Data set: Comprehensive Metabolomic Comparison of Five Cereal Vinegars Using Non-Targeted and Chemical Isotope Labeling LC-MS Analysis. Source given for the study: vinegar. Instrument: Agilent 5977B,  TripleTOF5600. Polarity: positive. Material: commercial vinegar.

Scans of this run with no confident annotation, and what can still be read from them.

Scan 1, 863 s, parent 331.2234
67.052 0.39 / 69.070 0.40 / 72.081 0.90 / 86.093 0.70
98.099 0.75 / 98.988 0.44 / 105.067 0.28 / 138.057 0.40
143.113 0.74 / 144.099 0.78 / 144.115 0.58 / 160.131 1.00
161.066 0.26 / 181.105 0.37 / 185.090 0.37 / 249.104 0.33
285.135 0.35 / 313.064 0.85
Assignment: By mass alone: 72.081 C4H10N+, 69.070 C5H9+. No formula scored well. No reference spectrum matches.

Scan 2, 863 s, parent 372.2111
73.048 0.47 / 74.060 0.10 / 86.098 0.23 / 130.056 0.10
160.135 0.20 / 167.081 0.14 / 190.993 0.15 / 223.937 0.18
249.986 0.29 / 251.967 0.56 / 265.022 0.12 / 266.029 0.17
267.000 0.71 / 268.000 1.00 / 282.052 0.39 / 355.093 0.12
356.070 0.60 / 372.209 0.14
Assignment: By mass alone: 160.135 C8H18NO2+, 74.060 C3H8NO+. No formula scored well. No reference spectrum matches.

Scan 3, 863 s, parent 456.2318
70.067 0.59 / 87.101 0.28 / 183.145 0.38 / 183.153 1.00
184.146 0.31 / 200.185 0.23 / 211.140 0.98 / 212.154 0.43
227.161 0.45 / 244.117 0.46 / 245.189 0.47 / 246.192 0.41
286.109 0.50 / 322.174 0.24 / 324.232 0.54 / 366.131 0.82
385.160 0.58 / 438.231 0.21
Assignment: No formula scored well. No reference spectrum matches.

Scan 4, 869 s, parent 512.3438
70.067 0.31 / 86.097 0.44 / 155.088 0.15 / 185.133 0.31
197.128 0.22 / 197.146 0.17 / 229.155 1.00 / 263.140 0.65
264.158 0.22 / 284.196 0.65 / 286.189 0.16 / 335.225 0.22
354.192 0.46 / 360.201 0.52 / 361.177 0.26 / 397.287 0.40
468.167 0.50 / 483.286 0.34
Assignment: Ion formula probably C25H46N5O6+.
Peak assignments: 86.097 C5H12N+; 185.133 C14H17+; 197.128 C10H17N2O2+; 229.155 C11H21N2O3+; 263.140 C14H19N2O3+; 284.196 C14H26N3O3+; 286.189 C12H24N5O3+; 354.192 C18H28NO6+; 360.201 C15H28N4O6+•; 397.287 C23H35N5O+•

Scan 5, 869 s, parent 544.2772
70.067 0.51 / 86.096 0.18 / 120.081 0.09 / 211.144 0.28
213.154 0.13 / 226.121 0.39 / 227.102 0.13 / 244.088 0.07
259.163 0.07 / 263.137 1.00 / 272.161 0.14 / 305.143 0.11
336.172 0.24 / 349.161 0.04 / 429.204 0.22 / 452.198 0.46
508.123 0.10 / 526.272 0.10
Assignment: By mass alone: 120.081 C8H10N+, 86.096 C5H12N+. Commonly read as 86.096 (leucine or isoleucine immonium), though other structures fit. No formula scored well. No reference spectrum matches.

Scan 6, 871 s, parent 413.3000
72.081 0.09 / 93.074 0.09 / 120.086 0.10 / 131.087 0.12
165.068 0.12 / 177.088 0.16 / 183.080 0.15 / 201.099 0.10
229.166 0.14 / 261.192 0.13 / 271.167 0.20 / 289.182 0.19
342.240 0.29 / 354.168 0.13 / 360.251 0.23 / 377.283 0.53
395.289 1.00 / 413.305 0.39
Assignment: Ion formula probably C22H41N2O5+.
Peak assignments: 72.081 C4H10N+; 131.087 C10H11+; 177.088 C6H13N2O4+; 183.080 C13H11O+; 271.167 C13H23N2O4+; 377.283 C22H37N2O3+ (2 H2O lost); 395.289 C22H39N2O4+ (H2O lost); 413.305 C22H41N2O5+ (precursor)

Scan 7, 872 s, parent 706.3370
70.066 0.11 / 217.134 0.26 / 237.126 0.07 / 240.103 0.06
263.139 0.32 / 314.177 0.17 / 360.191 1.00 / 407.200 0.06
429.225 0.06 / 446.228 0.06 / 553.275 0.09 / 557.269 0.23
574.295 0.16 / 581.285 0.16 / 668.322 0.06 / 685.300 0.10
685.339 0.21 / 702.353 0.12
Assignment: Losses from the precursor: C5H8O4 to 574.295. By mass alone: 70.066 C4H8N+. No formula scored well. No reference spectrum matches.

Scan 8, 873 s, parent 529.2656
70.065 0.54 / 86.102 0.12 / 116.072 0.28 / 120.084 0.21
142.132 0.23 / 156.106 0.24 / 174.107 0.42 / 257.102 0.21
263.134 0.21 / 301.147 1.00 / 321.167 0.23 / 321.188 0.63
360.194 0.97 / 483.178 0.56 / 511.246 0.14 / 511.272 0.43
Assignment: By mass alone: 116.072 C5H10NO2+, 70.065 C4H8N+. Commonly read as 70.065 (proline immonium), though other structures fit. No formula scored well. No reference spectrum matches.

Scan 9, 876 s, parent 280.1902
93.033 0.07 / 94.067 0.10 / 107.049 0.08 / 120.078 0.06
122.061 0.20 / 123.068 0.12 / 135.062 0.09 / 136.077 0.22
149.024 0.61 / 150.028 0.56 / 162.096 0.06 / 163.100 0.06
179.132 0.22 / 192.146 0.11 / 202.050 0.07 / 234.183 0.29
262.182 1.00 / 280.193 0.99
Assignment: Ion C16H26NO3+, likely [M+H]+ of C16H25NO3; structure open.
Peak assignments: 93.033 C6H5O+; 107.049 C7H7O+; 122.061 C7H8NO+; 123.068 C7H9NO+•; 136.077 C8H10NO+; 149.024 C8H5O3+; 179.132 C11H17NO+•; 262.182 C16H24NO2+ (H2O lost); 280.193 C16H26NO3+ (precursor)

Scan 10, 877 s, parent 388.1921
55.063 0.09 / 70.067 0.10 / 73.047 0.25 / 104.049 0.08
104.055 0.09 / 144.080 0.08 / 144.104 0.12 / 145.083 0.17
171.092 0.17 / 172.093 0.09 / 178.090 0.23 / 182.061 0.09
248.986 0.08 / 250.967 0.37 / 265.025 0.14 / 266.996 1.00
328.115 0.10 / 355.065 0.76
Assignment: By mass alone: 171.092 C11H11N2+. No formula scored well. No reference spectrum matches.

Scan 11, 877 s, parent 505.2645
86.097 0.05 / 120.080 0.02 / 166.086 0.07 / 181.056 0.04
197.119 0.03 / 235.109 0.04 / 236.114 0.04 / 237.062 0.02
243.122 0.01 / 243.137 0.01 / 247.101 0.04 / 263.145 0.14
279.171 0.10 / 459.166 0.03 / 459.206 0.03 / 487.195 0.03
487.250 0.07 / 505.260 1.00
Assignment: By mass alone: 86.097 C5H12N+. Commonly read as 86.097 (leucine or isoleucine immonium), though other structures fit. Formula candidates: C23H42N2O8P+ (77% of fragment height). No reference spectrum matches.

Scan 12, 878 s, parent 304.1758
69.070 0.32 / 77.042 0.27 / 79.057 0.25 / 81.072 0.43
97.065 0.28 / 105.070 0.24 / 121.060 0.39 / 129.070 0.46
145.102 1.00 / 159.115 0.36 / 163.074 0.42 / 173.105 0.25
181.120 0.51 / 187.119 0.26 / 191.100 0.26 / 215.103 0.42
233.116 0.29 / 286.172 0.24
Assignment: Ion formula probably C14H26NO6+. The call may need more than this one scan. Some main peaks are unassigned, so the spectrum may be mixed.

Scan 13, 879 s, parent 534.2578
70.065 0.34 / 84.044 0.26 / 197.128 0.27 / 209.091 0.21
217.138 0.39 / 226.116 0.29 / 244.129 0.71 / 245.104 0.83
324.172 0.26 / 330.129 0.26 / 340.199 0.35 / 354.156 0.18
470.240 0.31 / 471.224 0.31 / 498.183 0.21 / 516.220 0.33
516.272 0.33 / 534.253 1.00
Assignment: By mass alone: 84.044 C4H6NO+, 70.065 C4H8N+. Commonly read as 84.044 (glutamate or glutamine fragment), 70.065 (proline immonium), though other structures fit. No formula scored well. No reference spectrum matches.

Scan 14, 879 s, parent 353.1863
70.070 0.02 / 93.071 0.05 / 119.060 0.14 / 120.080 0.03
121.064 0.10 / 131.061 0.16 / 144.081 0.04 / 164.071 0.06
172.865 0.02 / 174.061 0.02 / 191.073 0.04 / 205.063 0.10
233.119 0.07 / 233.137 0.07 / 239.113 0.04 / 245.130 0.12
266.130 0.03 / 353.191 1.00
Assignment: By mass alone: 144.081 C10H10N+, 119.060 C7H7N2+. No formula scored well. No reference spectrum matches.

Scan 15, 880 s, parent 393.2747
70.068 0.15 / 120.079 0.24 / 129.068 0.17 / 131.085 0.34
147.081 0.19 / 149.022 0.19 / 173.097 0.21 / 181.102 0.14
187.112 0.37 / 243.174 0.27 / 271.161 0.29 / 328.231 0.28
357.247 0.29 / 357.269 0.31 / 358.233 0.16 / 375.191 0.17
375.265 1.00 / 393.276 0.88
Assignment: Losses from the precursor: H2O to 375.265. No formula scored well. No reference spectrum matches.
